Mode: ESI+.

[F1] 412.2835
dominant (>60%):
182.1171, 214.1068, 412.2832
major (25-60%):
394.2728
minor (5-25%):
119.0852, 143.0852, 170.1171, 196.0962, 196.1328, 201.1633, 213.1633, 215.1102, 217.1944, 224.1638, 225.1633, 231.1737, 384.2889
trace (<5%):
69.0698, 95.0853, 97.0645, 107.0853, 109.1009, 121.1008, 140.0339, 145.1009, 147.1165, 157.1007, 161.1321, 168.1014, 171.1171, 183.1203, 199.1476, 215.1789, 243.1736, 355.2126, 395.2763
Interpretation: Ion formula C26H38NO3+; adduct and structure open. Likely class: Prenol lipids. RT 9.6 min.
Peaks: m/z 95.0853 C7H11+; m/z 109.1009 C8H13+; m/z 119.0852 C9H11+; m/z 143.0852 C11H11+; m/z 170.1171 C9H16NO2+; m/z 182.1171 C10H16NO2+; m/z 196.0962 C10H14NO3+; m/z 196.1328 C11H18NO2+; m/z 201.1633 C15H21+; m/z 213.1633 C16H21+; m/z 217.1944 C16H25+; m/z 224.1638 C13H22NO2+; m/z 225.1633 C17H21+; m/z 231.1737 C16H23O+; m/z 243.1736 C17H23O+; m/z 384.2889 C25H38NO2+ (loss of CO); m/z 394.2728 C26H36NO2+ (loss of H2O); m/z 412.2832 precursor

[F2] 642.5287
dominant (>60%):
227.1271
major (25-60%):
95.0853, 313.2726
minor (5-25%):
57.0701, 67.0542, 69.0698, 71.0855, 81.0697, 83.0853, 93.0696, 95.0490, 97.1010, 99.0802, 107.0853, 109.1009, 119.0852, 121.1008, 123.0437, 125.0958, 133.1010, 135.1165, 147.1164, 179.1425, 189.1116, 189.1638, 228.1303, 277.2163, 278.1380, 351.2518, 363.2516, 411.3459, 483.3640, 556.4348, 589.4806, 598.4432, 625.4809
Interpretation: Ion C37H72NO7+, likely [M+NH4]+ of C37H68O7; structure open. RT 9.6 min.
Peaks: m/z 57.0701 C4H9+; m/z 67.0542 C5H7+; m/z 69.0698 C5H9+; m/z 71.0855 C5H11+; m/z 81.0697 C6H9+; m/z 83.0853 C6H11+; m/z 93.0696 C7H9+; m/z 95.0490 C6H7O+; m/z 95.0853 C7H11+; m/z 97.1010 C7H13+; m/z 99.0802 C6H11O+; m/z 107.0853 C8H11+; m/z 109.1009 C8H13+; m/z 119.0852 C9H11+; m/z 123.0437 C7H7O2+; m/z 125.0958 C8H13O+; m/z 135.1165 C10H15+; m/z 179.1425 C12H19O+; m/z 189.1116 C9H17O4+; m/z 189.1638 C14H21+; m/z 227.1271 C12H19O4+; m/z 277.2163 C18H29O2+; m/z 278.1380 C15H20NO4+; m/z 313.2726 C19H37O3+; m/z 351.2518 C21H35O4+; m/z 411.3459 C25H47O4+; m/z 589.4806 C37H65O5+ (loss of 2 H2O + NH3)

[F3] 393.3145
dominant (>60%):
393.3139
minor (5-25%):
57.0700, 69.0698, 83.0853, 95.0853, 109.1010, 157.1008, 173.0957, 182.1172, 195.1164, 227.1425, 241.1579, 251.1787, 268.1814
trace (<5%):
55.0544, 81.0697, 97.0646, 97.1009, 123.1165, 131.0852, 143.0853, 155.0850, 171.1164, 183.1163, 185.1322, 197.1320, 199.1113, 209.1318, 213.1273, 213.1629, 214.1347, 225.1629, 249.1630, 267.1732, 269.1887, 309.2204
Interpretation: Ion C28H41O+, likely [M+H]+ of C28H40O; structure open. RT 9.6 min.
Ranked candidates for C28H40O [M+H]+: 0.39 Ergosta-4,6,8(14),22-tetraen-3-one, CC(C)C(C)C=CC(C)C1CCC2=C3C=CC4=CC(=O)CCC4(C)C3CCC21C; 0.61 none of these
Peaks: m/z 55.0544 C4H7+; m/z 57.0700 C4H9+; m/z 69.0698 C5H9+; m/z 81.0697 C6H9+; m/z 83.0853 C6H11+; m/z 95.0853 C7H11+; m/z 97.0646 C6H9O+; m/z 97.1009 C7H13+; m/z 109.1010 C8H13+; m/z 123.1165 C9H15+; m/z 131.0852 C10H11+; m/z 143.0853 C11H11+; m/z 155.0850 C12H11+; m/z 157.1008 C12H13+; m/z 171.1164 C13H15+; m/z 173.0957 C12H13O+; m/z 183.1163 C14H15+; m/z 185.1322 C14H17+; m/z 195.1164 C15H15+; m/z 197.1320 C15H17+; m/z 199.1113 C14H15O+; m/z 209.1318 C16H17+; m/z 213.1273 C15H17O+; m/z 213.1629 C16H21+; m/z 214.1347 C15H18O+•; m/z 225.1629 C17H21+; m/z 227.1425 C16H19O+; m/z 241.1579 C17H21O+; m/z 249.1630 C19H21+; m/z 251.1787 C19H23+; m/z 267.1732 C19H23O+; m/z 268.1814 C19H24O+•; m/z 269.1887 C19H25O+; m/z 309.2204 C22H29O+ (loss of C6H12); m/z 393.3139 precursor

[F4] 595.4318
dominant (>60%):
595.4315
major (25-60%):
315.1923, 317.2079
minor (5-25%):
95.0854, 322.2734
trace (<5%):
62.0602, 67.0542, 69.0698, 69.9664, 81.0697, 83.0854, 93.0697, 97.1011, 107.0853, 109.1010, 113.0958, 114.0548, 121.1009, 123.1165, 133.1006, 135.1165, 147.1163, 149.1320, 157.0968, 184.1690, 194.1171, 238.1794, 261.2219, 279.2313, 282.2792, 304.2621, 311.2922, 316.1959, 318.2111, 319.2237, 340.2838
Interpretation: Tentative composition C36H60NaO5+. RT 9.6 min.
Ranked candidates for C36H60O5 [M+Na]+: 0.10 CCCCCC=CCC=CCCCCCCCC(=O)OOC(=O)C(=O)CCCCCCC=CCC=CCCCCC; 0.90 none of these
Peaks: m/z 67.0542 C5H7+; m/z 81.0697 C6H9+; m/z 95.0854 C7H11+; m/z 109.1010 C8H13+; m/z 113.0958 C7H13O+; m/z 123.1165 C9H15+; m/z 279.2313 C18H31O2+; m/z 315.1923 C18H28NaO3+; m/z 317.2079 C18H30NaO3+; m/z 319.2237 C18H32NaO3+; m/z 595.4315 precursor

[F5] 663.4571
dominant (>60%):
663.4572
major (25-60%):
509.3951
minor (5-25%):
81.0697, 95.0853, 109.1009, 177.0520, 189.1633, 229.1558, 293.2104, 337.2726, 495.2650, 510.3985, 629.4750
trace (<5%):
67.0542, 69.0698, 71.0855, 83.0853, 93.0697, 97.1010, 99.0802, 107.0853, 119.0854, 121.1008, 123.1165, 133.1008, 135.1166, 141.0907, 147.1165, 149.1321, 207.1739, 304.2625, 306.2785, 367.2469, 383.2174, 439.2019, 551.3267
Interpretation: Small ions: 141.0907 C8H13O2+, 135.1166 C10H15+, 123.1165 C9H15+, 109.1009 C8H13+, 107.0853 C8H11+, 95.0853 C7H11+, 93.0697 C7H9+, 83.0853 C6H11+, 81.0697 C6H9+, 69.0698 C5H9+, 67.0542 C5H7+. Ranked ion formulas (unconfirmed): C37H63N2O8+ (score 0.23, explains 77%). RT 9.6 min.

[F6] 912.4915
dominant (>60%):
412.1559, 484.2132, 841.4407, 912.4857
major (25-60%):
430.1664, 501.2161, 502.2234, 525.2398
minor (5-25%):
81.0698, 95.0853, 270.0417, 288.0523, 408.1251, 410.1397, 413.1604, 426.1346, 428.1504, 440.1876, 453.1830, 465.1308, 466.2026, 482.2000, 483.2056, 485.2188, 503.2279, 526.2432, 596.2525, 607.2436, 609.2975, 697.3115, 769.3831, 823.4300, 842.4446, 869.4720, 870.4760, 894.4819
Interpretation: Small ions: 95.0853 C7H11+, 81.0698 C6H9+. RT 9.7 min.

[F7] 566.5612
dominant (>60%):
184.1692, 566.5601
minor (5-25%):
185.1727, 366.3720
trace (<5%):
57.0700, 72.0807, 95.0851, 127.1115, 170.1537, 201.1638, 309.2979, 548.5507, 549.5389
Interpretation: Ion C35H72N3O2+, likely [M+H]+ of C35H71N3O2; structure open. Likely class: Fatty Acyls. RT 9.7 min.
Ranked candidates for C35H71N3O2 [M+H]+: 0.14 CCCCCCCCCCCCCCCCCCCC(=O)NCCCCNCCCNC(=O)CCCCCCC (in silico); 0.86 none of these
Peaks: m/z 127.1115 C8H15O+; m/z 184.1692 C11H22NO+; m/z 366.3720 C24H48NO+; m/z 566.5601 precursor

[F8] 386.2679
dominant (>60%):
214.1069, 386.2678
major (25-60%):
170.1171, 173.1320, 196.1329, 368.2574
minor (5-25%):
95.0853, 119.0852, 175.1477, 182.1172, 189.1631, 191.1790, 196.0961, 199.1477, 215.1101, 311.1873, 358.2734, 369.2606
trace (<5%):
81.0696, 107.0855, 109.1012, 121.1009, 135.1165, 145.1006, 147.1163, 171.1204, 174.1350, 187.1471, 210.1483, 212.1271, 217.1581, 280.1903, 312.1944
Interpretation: Ion C24H36NO3+, likely [M+H]+ of C24H35NO3; structure open. RT 9.7 min.
Peaks: m/z 95.0853 C7H11+; m/z 119.0852 C9H11+; m/z 135.1165 C10H15+; m/z 170.1171 C9H16NO2+; m/z 173.1320 C13H17+; m/z 175.1477 C13H19+; m/z 182.1172 C10H16NO2+; m/z 189.1631 C14H21+; m/z 191.1790 C14H23+; m/z 196.0961 C10H14NO3+; m/z 196.1329 C11H18NO2+; m/z 199.1477 C15H19+; m/z 217.1581 C15H21O+; m/z 358.2734 C23H36NO2+ (loss of CO); m/z 368.2574 C24H34NO2+ (loss of H2O); m/z 386.2678 precursor

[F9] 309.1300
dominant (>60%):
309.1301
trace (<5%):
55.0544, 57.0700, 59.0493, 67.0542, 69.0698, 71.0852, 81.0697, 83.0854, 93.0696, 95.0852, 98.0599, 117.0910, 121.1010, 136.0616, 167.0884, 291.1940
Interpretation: Ion C14H22NaO6+, likely [M+Na]+ of C14H22O6; structure open. A better scan would help confirm this. RT 9.7 min.
Peaks: m/z 55.0544 C4H7+; m/z 57.0700 C4H9+; m/z 59.0493 C3H7O+; m/z 67.0542 C5H7+; m/z 69.0698 C5H9+; m/z 71.0852 C5H11+; m/z 81.0697 C6H9+; m/z 83.0854 C6H11+; m/z 93.0696 C7H9+; m/z 95.0852 C7H11+; m/z 117.0910 C6H13O2+; m/z 309.1301 precursor

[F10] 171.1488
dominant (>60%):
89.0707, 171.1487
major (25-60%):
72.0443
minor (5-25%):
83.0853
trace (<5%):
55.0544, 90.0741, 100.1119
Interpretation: Ion C9H19N2O+, likely [M+H]+ of C9H18N2O; structure open. RT 9.7 min.
Ranked candidates for C9H18N2O [M+H]+: 0.28 3-Cyclohexyl-1,1-dimethylurea, CN(C)C(=O)NC1CCCCC1; 0.72 none of these
Peaks: m/z 72.0443 C3H6NO+ (loss of C6H13N); m/z 83.0853 C6H11+ (loss of C3H8N2O); m/z 89.0707 C3H9N2O+ (loss of C6H10); m/z 100.1119 C6H14N+ (loss of C3H5NO); m/z 171.1487 precursor

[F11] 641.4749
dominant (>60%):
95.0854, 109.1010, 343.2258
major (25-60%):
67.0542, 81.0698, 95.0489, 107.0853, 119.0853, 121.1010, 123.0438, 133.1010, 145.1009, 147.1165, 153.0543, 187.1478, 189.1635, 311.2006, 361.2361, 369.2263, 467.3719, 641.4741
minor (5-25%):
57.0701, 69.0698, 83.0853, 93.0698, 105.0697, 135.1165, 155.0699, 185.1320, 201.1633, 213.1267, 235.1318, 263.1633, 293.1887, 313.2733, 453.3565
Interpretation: Tentative composition C40H65O6+. RT 9.7 min.
Peaks: m/z 57.0701 C4H9+; m/z 67.0542 C5H7+; m/z 69.0698 C5H9+; m/z 81.0698 C6H9+; m/z 83.0853 C6H11+; m/z 93.0698 C7H9+; m/z 95.0489 C6H7O+; m/z 95.0854 C7H11+; m/z 105.0697 C8H9+; m/z 107.0853 C8H11+; m/z 109.1010 C8H13+; m/z 119.0853 C9H11+; m/z 123.0438 C7H7O2+; m/z 135.1165 C10H15+; m/z 145.1009 C11H13+; m/z 153.0543 C8H9O3+; m/z 155.0699 C8H11O3+; m/z 185.1320 C14H17+; m/z 187.1478 C14H19+; m/z 189.1635 C14H21+; m/z 201.1633 C15H21+; m/z 213.1267 C15H17O+; m/z 235.1318 C14H19O3+; m/z 263.1633 C16H23O3+; m/z 293.1887 C21H25O+; m/z 311.2006 C21H27O2+; m/z 313.2733 C19H37O3+; m/z 343.2258 C22H31O3+; m/z 361.2361 C22H33O4+; m/z 369.2263 C20H33O6+; m/z 453.3565 C27H49O5+; m/z 467.3719 C28H51O5+; m/z 641.4741 precursor

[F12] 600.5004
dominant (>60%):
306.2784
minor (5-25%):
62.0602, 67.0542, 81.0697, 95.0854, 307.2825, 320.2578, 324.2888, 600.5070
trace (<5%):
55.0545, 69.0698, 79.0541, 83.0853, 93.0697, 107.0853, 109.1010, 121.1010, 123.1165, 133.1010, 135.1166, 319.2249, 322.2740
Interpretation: Small ions: 95.0854 C7H11+, 81.0697 C6H9+, 67.0542 C5H7+, 62.0602 C2H8NO+. Ranked ion formulas (unconfirmed): C35H70NO4S+ (score 0.14, explains 91%). RT 9.7 min.

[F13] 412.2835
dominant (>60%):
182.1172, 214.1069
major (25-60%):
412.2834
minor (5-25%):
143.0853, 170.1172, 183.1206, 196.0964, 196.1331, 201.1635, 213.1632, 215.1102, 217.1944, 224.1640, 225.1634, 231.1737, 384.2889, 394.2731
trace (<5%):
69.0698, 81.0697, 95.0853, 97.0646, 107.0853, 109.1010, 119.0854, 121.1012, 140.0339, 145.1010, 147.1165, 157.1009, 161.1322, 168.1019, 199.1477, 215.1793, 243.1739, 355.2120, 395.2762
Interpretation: Ion formula C26H38NO3+; adduct and structure open. Likely class: Prenol lipids. RT 9.8 min.
Peaks: m/z 69.0698 C5H9+; m/z 95.0853 C7H11+; m/z 97.0646 C6H9O+; m/z 109.1010 C8H13+; m/z 119.0854 C9H11+; m/z 143.0853 C11H11+; m/z 170.1172 C9H16NO2+; m/z 182.1172 C10H16NO2+; m/z 196.0964 C10H14NO3+; m/z 196.1331 C11H18NO2+; m/z 201.1635 C15H21+; m/z 213.1632 C16H21+; m/z 217.1944 C16H25+; m/z 224.1640 C13H22NO2+; m/z 225.1634 C17H21+; m/z 231.1737 C16H23O+; m/z 243.1739 C17H23O+; m/z 384.2889 C25H38NO2+ (loss of CO); m/z 394.2731 C26H36NO2+ (loss of H2O); m/z 412.2834 precursor

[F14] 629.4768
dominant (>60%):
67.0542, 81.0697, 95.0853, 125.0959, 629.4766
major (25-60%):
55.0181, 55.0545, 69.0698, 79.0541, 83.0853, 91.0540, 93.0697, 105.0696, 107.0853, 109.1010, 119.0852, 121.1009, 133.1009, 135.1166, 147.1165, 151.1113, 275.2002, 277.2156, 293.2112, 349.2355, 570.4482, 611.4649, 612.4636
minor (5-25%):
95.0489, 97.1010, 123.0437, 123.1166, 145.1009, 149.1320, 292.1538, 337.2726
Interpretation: Ion formula C39H65O6+; adduct and structure open. A better scan would help confirm this. RT 9.8 min.
Peaks: m/z 55.0181 C3H3O+; m/z 55.0545 C4H7+; m/z 67.0542 C5H7+; m/z 69.0698 C5H9+; m/z 79.0541 C6H7+; m/z 81.0697 C6H9+; m/z 83.0853 C6H11+; m/z 91.0540 C7H7+; m/z 93.0697 C7H9+; m/z 95.0489 C6H7O+; m/z 95.0853 C7H11+; m/z 97.1010 C7H13+; m/z 105.0696 C8H9+; m/z 107.0853 C8H11+; m/z 109.1010 C8H13+; m/z 119.0852 C9H11+; m/z 123.0437 C7H7O2+; m/z 123.1166 C9H15+; m/z 125.0959 C8H13O+; m/z 135.1166 C10H15+; m/z 145.1009 C11H13+; m/z 149.1320 C11H17+; m/z 151.1113 C10H15O+; m/z 275.2002 C18H27O2+; m/z 277.2156 C18H29O2+; m/z 293.2112 C18H29O3+; m/z 337.2726 C21H37O3+; m/z 349.2355 C21H33O4+; m/z 611.4649 C39H63O5+ (loss of H2O); m/z 629.4766 precursor

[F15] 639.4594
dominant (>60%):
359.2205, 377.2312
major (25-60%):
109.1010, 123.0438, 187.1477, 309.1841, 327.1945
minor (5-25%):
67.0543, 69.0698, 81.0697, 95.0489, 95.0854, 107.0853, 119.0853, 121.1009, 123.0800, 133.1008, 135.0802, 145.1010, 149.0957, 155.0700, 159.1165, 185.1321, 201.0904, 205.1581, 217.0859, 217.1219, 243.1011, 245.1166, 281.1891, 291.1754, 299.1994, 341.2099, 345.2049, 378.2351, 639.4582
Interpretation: Tentative composition C40H63O6+. A better scan would help confirm this. RT 9.8 min.
Peaks: m/z 67.0543 C5H7+; m/z 69.0698 C5H9+; m/z 81.0697 C6H9+; m/z 95.0489 C6H7O+; m/z 95.0854 C7H11+; m/z 107.0853 C8H11+; m/z 109.1010 C8H13+; m/z 119.0853 C9H11+; m/z 123.0438 C7H7O2+; m/z 123.0800 C8H11O+; m/z 135.0802 C9H11O+; m/z 145.1010 C11H13+; m/z 149.0957 C10H13O+; m/z 155.0700 C8H11O3+; m/z 159.1165 C12H15+; m/z 185.1321 C14H17+; m/z 187.1477 C14H19+; m/z 201.0904 C13H13O2+; m/z 205.1581 C14H21O+; m/z 217.0859 C13H13O3+; m/z 217.1219 C14H17O2+; m/z 243.1011 C15H15O3+; m/z 245.1166 C15H17O3+; m/z 281.1891 C20H25O+; m/z 299.1994 C20H27O2+; m/z 309.1841 C21H25O2+; m/z 327.1945 C21H27O3+; m/z 341.2099 C22H29O3+; m/z 345.2049 C21H29O4+; m/z 359.2205 C22H31O4+; m/z 377.2312 C22H33O5+; m/z 639.4582 precursor

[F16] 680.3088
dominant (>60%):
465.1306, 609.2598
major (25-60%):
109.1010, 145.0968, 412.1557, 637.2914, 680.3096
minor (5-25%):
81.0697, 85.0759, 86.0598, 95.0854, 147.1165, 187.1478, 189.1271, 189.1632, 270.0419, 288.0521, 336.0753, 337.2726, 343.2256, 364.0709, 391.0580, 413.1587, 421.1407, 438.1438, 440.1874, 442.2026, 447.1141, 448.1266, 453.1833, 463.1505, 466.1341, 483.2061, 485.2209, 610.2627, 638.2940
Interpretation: Small ions: 145.0968 C6H13N2O2+, 109.1010 C8H13+, 95.0854 C7H11+, 86.0598 C4H8NO+, 85.0759 C4H9N2+, 81.0697 C6H9+. RT 9.8 min.

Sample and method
Organism or sample type: Alternaria
Instrument: Q Exactive
Study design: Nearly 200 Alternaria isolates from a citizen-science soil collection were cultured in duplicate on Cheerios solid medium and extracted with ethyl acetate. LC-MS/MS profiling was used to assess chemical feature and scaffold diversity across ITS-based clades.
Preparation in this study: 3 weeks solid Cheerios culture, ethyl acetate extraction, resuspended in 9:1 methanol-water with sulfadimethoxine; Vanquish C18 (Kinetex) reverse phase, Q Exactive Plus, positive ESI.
Extract: ethyl acetate
Material: fungal culture extract
Time: 3 weeks
Method: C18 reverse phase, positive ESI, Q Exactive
Study: Chemical and Genetic Fungal Diversity
Tags: LCMS, ALTERNARIA
